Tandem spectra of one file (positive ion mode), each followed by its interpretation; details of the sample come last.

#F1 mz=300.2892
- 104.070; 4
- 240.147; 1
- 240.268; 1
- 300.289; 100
C18H38NO2+; most likely C18H37NO2 as [M+H]+. No structure assigned. Estimated probability 0.72. It comes off at 8.9 min.
Peaks:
- m/z 104.070 C4H10NO2+
- m/z 240.268 C16H34N+
- m/z 300.289 C18H38NO2+ (precursor)

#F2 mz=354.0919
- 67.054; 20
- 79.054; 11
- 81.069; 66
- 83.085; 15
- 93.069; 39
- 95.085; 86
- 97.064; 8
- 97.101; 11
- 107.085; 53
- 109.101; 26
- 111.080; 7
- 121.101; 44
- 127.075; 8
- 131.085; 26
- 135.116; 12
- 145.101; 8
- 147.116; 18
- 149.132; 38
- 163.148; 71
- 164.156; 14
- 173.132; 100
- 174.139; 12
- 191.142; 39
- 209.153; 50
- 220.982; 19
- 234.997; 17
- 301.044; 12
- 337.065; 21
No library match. Ranked ion formulas (unconfirmed): C17H21ClNO3S+ (100% of fragment height). Neutral losses: NH3 to 337.065. Fragments with one fitting formula: 149.132 C11H17+, 147.116 C11H15+, 145.101 C11H13+, 135.116 C10H15+, 131.085 C10H11+, 127.075 C7H11O2+, 121.101 C9H13+, 111.080 C7H11O+, 109.101 C8H13+, 107.085 C8H11+, 97.101 C7H13+, 97.064 C6H9O+, 95.085 C7H11+, 93.069 C7H9+, 83.085 C6H11+, 81.069 C6H9+, 79.054 C6H7+, 67.054 C5H7+. It comes off at 8.9 min.

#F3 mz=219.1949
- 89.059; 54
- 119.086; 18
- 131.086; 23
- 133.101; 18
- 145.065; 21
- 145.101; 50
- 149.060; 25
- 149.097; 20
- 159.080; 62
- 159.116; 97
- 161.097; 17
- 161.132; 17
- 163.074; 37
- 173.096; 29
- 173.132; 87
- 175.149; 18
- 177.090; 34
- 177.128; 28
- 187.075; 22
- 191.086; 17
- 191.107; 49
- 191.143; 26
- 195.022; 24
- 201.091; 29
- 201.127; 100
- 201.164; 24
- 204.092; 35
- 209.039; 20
Composition C12H27O3+; not identified further. A better scan would help confirm this. It comes off at 9.0 min.

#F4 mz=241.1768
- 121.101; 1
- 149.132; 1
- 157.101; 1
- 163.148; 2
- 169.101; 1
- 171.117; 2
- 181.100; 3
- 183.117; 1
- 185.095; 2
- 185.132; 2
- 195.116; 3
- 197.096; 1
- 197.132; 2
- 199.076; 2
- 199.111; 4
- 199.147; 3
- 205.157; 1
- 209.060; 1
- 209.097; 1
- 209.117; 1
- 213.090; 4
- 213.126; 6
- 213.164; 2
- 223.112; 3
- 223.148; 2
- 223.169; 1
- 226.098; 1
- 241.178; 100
Composition C12H26NaO3+; not identified further. Another ion of the same compound would help confirm this. It comes off at 9.0 min.

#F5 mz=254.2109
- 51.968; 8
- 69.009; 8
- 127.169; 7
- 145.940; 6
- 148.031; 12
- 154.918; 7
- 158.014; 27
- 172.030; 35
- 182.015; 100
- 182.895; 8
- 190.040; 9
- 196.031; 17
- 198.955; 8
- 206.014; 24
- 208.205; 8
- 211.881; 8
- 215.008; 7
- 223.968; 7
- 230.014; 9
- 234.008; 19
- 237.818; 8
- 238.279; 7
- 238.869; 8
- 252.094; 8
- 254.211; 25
Composition C15H28NO2+; not identified further. A better scan would help confirm this. It comes off at 9.0 min.

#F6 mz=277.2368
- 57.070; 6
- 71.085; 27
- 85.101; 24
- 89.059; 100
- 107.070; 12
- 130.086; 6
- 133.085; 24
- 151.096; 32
[M+H]+ of C15H32O4, probably 2-[2-(2-nonoxyethoxy)ethoxy]ethanol, CCCCCCCCCOCCOCCOCCO. Class: Organooxygen compounds. Estimated probability 0.72. It comes off at 9.1 min.
Peaks:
- m/z 57.070 C4H9+ (piece *CCCC)
- m/z 71.085 C5H11+ (piece *CCCCC)
- m/z 85.101 C6H13+ (piece *CCCCCC)
- m/z 107.070 C4H11O3+ (piece *OCCOCCO)
- m/z 151.096 C6H15O4+ (piece *OCCOCCOCCO)
Possible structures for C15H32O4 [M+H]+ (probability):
- 2-[2-(2-nonoxyethoxy)ethoxy]ethanol, CCCCCCCCCOCCOCCOCCO, p=72%
- 2-[2-[2-(2-methyloctoxy)ethoxy]ethoxy]ethanol, CCCCCCC(C)COCCOCCOCCO, p=3%
- other, p=25%

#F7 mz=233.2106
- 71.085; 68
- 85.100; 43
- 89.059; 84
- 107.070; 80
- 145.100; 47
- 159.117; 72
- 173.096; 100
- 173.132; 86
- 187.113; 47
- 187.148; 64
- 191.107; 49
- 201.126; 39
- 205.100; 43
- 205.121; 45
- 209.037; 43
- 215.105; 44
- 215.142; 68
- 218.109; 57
Ion formula probably C13H29O3+. It comes off at 9.1 min.

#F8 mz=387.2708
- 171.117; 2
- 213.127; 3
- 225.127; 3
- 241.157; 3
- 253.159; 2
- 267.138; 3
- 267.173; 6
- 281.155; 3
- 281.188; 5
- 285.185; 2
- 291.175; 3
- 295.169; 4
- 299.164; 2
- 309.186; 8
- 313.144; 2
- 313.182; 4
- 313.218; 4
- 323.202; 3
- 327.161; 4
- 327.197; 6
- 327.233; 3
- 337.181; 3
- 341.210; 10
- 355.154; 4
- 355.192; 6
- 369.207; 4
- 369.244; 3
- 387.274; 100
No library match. Formula: undetermined. Fragments with one fitting formula: 171.117 C13H15+. It comes off at 9.1 min.

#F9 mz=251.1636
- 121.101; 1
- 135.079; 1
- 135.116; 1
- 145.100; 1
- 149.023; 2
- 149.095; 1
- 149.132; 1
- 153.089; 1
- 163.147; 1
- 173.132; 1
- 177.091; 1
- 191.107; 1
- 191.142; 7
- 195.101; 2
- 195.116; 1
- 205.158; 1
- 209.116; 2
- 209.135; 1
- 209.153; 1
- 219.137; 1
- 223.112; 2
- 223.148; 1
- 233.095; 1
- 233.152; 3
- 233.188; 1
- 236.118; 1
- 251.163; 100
C15H23O3+; most likely C15H22O3 as [M+H]+. No structure assigned. Estimated probability 0.90. It comes off at 9.1 min.
Peaks:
- m/z 121.101 C9H13+
- m/z 135.079 C9H11O+
- m/z 135.116 C10H15+
- m/z 145.100 C11H13+
- m/z 149.095 C10H13O+
- m/z 149.132 C11H17+
- m/z 153.089 C9H13O2+
- m/z 163.147 C12H19+
- m/z 173.132 C13H17+
- m/z 177.091 C11H13O2+
- m/z 191.142 C13H19O+
- m/z 195.101 C11H15O3+
- m/z 205.158 C14H21O+
- m/z 209.116 C12H17O3+
- m/z 209.153 C13H21O2+
- m/z 219.137 C14H19O2+
- m/z 233.152 C15H21O2+
- m/z 251.163 C15H23O3+ (precursor)

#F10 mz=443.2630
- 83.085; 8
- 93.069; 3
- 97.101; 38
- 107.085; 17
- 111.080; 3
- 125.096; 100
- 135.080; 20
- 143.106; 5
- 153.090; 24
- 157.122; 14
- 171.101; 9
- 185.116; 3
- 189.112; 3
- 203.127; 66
C23H39O8+; most likely C23H38O8 as [M+H]+. No structure assigned. Estimated probability 0.74. It comes off at 9.1 min.
Peaks:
- m/z 83.085 C6H11+
- m/z 97.101 C7H13+
- m/z 107.085 C8H11+
- m/z 125.096 C8H13O+
- m/z 135.080 C9H11O+
- m/z 143.106 C8H15O2+
- m/z 153.090 C9H13O2+
- m/z 157.122 C9H17O2+
- m/z 171.101 C9H15O3+
- m/z 203.127 C10H19O4+

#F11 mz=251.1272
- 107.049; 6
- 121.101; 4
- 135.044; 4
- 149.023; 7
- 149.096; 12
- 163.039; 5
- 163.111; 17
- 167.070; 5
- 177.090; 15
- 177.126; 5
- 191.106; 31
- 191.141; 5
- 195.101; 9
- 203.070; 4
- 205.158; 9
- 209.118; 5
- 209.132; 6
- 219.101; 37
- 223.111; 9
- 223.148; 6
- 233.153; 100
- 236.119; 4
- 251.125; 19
Ion formula probably C14H19O4+. Estimated probability 0.77. It comes off at 9.1 min.
Peaks:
- m/z 107.049 C7H7O+
- m/z 121.101 C9H13+
- m/z 149.023 C8H5O3+
- m/z 149.096 C10H13O+
- m/z 163.039 C9H7O3+
- m/z 163.111 C11H15O+
- m/z 167.070 C9H11O3+
- m/z 177.090 C11H13O2+
- m/z 177.126 C12H17O+
- m/z 191.106 C12H15O2+
- m/z 195.101 C11H15O3+
- m/z 219.101 C13H15O3+
- m/z 251.125 C14H19O4+ (precursor)

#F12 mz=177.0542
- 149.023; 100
Likely Monoethyl phthalate, CCOC(=O)c1ccccc1C(=O)O or a close isomer (C10H10O4, [M+H-H2O]+). Estimated probability 0.75. It comes off at 9.2 min.
Peaks:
- m/z 149.023 C8H5O3+
Possible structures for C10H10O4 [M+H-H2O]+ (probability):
- Monoethyl phthalate, CCOC(=O)c1ccccc1C(=O)O, p=32%
- other, p=68%

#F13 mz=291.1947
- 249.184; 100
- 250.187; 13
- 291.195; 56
Composition C18H27O3+; not identified further. A better scan would help confirm this. Estimated probability 0.96. It comes off at 9.2 min.
Peaks:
- m/z 249.184 C16H25O2+
- m/z 291.195 C18H27O3+ (precursor)

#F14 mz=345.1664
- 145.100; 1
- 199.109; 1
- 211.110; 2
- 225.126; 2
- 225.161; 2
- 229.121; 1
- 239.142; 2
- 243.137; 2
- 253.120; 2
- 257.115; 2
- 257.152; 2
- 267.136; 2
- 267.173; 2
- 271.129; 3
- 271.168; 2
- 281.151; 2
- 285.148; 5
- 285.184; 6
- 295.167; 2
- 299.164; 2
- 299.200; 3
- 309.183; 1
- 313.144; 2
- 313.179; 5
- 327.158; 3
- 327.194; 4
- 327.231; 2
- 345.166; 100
Ion formula probably C18H26NaO5+. A better scan would help confirm this. Estimated probability 0.85. It comes off at 9.3 min.
Peaks:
- m/z 145.100 C11H13+
- m/z 199.109 C12H16NaO+
- m/z 211.110 C15H15O+
- m/z 225.126 C16H17O+
- m/z 229.121 C15H17O2+
- m/z 239.142 C17H19O+
- m/z 243.137 C16H19O2+
- m/z 257.115 C16H17O3+
- m/z 257.152 C17H21O2+
- m/z 267.136 C18H19O2+
- m/z 271.129 C15H20NaO3+
- m/z 271.168 C18H23O2+
- m/z 285.148 C18H21O3+
- m/z 345.166 C18H26NaO5+ (precursor)
Possible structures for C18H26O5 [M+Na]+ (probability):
- Zeranol, CC1CCCC(O)CCCCCc2cc(O)cc(O)c2C(=O)O1, p=18%
- other, p=82%

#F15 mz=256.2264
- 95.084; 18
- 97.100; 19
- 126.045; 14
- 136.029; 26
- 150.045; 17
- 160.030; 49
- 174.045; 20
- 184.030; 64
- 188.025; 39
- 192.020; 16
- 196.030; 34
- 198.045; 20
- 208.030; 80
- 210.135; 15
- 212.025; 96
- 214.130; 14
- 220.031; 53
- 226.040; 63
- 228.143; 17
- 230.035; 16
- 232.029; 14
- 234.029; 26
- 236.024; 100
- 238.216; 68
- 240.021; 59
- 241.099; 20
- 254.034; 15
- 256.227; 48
Composition C15H30NO2+; not identified further. A better scan would help confirm this. It comes off at 9.3 min.

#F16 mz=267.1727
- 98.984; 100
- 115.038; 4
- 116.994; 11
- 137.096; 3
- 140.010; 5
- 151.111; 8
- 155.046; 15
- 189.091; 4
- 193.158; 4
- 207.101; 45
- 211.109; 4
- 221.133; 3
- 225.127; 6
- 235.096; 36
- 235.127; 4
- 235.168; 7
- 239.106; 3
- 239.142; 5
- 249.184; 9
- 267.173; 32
[M+H]+ of C12H27O4P; best candidate, uncertain: Tributyl phosphate, CCCCOP(=O)(OCCCC)OCCCC. Class: Organic phosphoric acids and derivatives. Estimated probability 0.60. It comes off at 9.4 min.
Peaks:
- m/z 98.984 H4O4P+
- m/z 151.111 C10H15O+
- m/z 155.046 C4H12O4P+
- m/z 211.109 C8H20O4P+
- m/z 267.173 C12H28O4P+ (precursor)
Possible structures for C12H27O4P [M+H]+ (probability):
- Tributyl phosphate, CCCCOP(=O)(OCCCC)OCCCC, p=60%
- Triisobutyl phosphate, CC(C)COP(=O)(OCC(C)C)OCC(C)C, p=8%
- other, p=32%

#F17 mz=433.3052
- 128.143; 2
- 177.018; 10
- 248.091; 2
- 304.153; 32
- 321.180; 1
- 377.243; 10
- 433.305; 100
C25H41N2O4+; most likely C25H40N2O4 as [M+H]+. No structure assigned. Class: Benzene and substituted derivatives. Estimated probability 0.81. It comes off at 9.4 min.
Peaks:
- m/z 128.143 C8H18N+
- m/z 177.018 C9H5O4+
- m/z 248.091 C13H14NO4+
- m/z 304.153 C17H22NO4+
- m/z 377.243 C21H33N2O4+
- m/z 433.305 C25H41N2O4+ (precursor)
Possible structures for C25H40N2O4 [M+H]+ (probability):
- CCCCN(CCCC)C(=O)c1cc(C(=O)O)cc(C(=O)N(CCCC)CCCC)c1 (in silico), p=16%
- other, p=84%

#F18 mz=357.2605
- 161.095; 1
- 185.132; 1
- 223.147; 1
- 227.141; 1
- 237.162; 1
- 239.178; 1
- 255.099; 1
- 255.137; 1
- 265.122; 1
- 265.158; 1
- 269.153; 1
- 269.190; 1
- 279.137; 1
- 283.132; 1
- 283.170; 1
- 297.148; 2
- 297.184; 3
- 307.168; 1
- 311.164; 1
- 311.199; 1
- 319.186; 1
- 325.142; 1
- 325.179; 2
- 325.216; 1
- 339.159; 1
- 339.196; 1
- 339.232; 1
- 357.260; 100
Composition C18H38NaO5+; not identified further. Another ion of the same compound would help confirm this. It comes off at 9.4 min.

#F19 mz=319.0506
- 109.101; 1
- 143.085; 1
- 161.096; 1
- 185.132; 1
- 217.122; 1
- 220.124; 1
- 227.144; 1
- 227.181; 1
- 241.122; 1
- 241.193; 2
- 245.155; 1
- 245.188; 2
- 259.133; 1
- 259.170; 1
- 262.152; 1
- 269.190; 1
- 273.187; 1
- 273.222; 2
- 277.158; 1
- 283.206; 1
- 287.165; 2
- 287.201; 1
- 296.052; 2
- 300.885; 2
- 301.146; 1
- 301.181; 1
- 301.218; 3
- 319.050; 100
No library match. Formula: undetermined. Fragments with one fitting formula: 109.101 C8H13+. It comes off at 9.5 min.

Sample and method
Source given for the study: environmental samples
Acquired on: Q Exactive
Study design: Deep (>500 m) Pacific Ocean seawater samples from several sites were analysed for refractory dissolved organic matter by untargeted mass spectrometry. The design is descriptive across sampling sites, with blanks and standards as controls.
Material: deep seawater dissolved organic matter
Setting: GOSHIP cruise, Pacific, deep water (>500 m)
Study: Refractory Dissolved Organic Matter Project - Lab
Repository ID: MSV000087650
